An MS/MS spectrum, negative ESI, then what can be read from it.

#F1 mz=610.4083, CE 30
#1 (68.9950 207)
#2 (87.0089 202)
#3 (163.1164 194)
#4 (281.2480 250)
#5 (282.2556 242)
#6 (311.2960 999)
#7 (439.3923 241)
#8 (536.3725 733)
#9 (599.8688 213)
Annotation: Tentative composition C30H61NO9P-. RT = 5.0 min.
Annotated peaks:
  m/z 87.0089 C3H3O3-
  m/z 281.2480 C18H33O2-
  m/z 311.2960 C20H39O2-
  m/z 536.3725 C27H55NO7P-

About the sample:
Organism: Caenorhabditis elegans
Instrument: Thermo Orbitrap ID-X Tribrid
Preparation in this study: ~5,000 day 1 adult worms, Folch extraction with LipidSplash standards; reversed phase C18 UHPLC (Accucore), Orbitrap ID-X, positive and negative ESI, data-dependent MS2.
Time: day 1 adult
Genotype: wild type
Medium: NGM plates with OP50, 51 mM NaCl
Method: negative mode lipidomics, C18
Material: whole worms (day 1 adults)
Title: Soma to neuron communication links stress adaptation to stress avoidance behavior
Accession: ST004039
